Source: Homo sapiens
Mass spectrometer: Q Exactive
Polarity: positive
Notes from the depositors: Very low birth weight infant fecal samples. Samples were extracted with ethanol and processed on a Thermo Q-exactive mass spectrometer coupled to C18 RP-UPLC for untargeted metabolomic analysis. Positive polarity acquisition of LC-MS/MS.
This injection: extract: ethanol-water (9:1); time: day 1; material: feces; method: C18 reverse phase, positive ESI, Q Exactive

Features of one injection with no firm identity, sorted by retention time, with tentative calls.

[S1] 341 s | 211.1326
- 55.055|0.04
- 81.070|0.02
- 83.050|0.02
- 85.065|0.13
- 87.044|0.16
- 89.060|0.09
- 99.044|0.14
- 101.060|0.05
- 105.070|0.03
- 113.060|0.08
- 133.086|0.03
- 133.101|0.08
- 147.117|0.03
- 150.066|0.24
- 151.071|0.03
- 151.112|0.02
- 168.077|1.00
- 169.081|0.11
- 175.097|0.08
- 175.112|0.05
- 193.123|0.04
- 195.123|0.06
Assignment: C12H19O3+; most likely C12H18O3 as [M+H]+. No structure assigned.

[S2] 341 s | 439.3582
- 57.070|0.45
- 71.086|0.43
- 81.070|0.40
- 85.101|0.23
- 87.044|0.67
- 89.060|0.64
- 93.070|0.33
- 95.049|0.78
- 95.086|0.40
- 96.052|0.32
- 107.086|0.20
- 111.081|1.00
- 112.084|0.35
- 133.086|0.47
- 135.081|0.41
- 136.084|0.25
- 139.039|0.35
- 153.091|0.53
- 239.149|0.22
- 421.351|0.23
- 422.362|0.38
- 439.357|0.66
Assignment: Ion formula C30H47O2+; adduct and structure open. This scan alone may not settle the call.
Annotated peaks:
57.070 C4H9+
71.086 C5H11+
81.070 C6H9+
85.101 C6H13+
87.044 C4H7O2+
93.070 C7H9+
95.049 C6H7O+
95.086 C7H11+
107.086 C8H11+
111.081 C7H11O+
135.081 C9H11O+
153.091 C9H13O2+
439.357 C30H47O2+ (precursor)

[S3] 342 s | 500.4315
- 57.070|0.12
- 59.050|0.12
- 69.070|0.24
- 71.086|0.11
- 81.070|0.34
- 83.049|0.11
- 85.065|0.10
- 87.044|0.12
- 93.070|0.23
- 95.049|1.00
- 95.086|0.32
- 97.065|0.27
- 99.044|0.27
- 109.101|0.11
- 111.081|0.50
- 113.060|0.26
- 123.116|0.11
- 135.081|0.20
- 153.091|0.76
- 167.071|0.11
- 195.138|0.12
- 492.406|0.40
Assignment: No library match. Candidate ion formulas, none certain: C29H58NO5+ (94% of fragment height). Assuming C29H58NO5+: peaks explained: 195.138 C12H19O2+, 167.071 C9H11O3+, 153.091 C9H13O2+, 135.081 C9H11O+, 123.116 C9H15+, 113.060 C6H9O2+, 111.081 C7H11O+, 109.101 C8H13+, 99.044 C5H7O2+, 97.065 C6H9O+, 95.086 C7H11+, 95.049 C6H7O+, 93.070 C7H9+, 87.044 C4H7O2+, 85.065 C5H9O+, 83.049 C5H7O+, 81.070 C6H9+, 71.086 C5H11+, 69.070 C5H9+, 59.050 C3H7O+, 57.070 C4H9+.

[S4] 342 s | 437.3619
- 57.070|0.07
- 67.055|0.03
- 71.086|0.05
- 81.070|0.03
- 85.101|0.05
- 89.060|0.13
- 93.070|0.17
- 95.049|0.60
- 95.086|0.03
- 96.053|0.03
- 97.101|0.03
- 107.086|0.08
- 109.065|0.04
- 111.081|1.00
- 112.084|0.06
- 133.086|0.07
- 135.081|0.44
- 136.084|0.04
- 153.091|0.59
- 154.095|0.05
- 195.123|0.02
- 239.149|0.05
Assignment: Tentative composition C27H49O4+.
Annotated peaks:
57.070 C4H9+
71.086 C5H11+
85.101 C6H13+
93.070 C7H9+
95.049 C6H7O+
107.086 C8H11+
111.081 C7H11O+
135.081 C9H11O+
153.091 C9H13O2+

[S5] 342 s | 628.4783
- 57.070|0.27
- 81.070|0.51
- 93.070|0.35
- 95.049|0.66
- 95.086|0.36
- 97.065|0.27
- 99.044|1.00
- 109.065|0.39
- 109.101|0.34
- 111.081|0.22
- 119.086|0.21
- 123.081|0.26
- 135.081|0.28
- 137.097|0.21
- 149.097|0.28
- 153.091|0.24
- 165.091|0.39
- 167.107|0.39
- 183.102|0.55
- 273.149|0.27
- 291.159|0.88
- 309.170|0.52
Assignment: Tentative composition C35H66NO8+.
Annotated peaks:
57.070 C4H9+
81.070 C6H9+
93.070 C7H9+
95.049 C6H7O+
95.086 C7H11+
97.065 C6H9O+
99.044 C5H7O2+
109.065 C7H9O+
109.101 C8H13+
111.081 C7H11O+
119.086 C9H11+
123.081 C8H11O+
135.081 C9H11O+
137.097 C9H13O+
149.097 C10H13O+
153.091 C9H13O2+
165.091 C10H13O2+
167.107 C10H15O2+
183.102 C10H15O3+
273.149 C17H21O3+
291.159 C17H23O4+
309.170 C17H25O5+

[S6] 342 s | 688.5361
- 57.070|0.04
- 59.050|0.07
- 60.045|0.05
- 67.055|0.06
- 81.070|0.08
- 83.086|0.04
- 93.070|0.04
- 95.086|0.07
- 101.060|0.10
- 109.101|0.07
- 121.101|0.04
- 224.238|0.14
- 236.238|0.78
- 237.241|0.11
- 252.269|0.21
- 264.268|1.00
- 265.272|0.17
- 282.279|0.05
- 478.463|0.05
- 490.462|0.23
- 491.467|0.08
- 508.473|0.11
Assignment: Probably HexCer 32:1;O3, C38H73NO9, as [M+H]+.
Annotated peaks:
57.070 C4H9+
59.050 C3H7O+
60.045 C2H6NO+
67.055 C5H7+
81.070 C6H9+
83.086 C6H11+
93.070 C7H9+
95.086 C7H11+
101.060 C5H9O2+
109.101 C8H13+
224.238 C15H30N+
236.238 C16H30N+
252.269 C17H34N+
264.268 C18H34N+
282.279 C18H36NO+
478.463 C31H60NO2+
490.462 C32H60NO2+
508.473 C32H62NO3+

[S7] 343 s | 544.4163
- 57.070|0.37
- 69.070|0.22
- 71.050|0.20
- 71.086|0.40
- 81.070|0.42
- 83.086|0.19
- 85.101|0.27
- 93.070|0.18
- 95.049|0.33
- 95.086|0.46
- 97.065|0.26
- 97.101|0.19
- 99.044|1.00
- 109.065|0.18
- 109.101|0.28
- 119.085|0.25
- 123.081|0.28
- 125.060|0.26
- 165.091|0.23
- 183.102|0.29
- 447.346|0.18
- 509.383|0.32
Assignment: C30H58NO7+; most likely C30H54O7 as [M+NH4]+. No structure assigned.
Annotated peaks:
57.070 C4H9+
69.070 C5H9+
71.050 C4H7O+
71.086 C5H11+
81.070 C6H9+
83.086 C6H11+
85.101 C6H13+
93.070 C7H9+
95.049 C6H7O+
95.086 C7H11+
97.065 C6H9O+
97.101 C7H13+
99.044 C5H7O2+
109.065 C7H9O+
109.101 C8H13+
119.085 C9H11+
123.081 C8H11O+
125.060 C7H9O2+
165.091 C10H13O2+
183.102 C10H15O3+
447.346 C28H47O4+ (loss of C2H11NO3)
509.383 C30H53O6+ (loss of H2O + NH3)

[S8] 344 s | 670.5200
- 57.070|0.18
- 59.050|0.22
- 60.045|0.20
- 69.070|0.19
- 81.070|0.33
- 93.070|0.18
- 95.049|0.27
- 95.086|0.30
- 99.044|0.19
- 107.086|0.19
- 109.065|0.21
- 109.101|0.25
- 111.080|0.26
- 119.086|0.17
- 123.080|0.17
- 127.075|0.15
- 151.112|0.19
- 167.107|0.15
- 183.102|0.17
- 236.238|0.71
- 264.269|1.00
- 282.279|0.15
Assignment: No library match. Candidate ion formulas, none certain: C45H68NO3+ (100% of fragment height). By mass alone: 119.086 C9H11+, 109.101 C8H13+, 107.086 C8H11+, 95.086 C7H11+, 93.070 C7H9+, 81.070 C6H9+, 69.070 C5H9+, 60.045 C2H6NO+, 59.050 C3H7O+, 57.070 C4H9+.
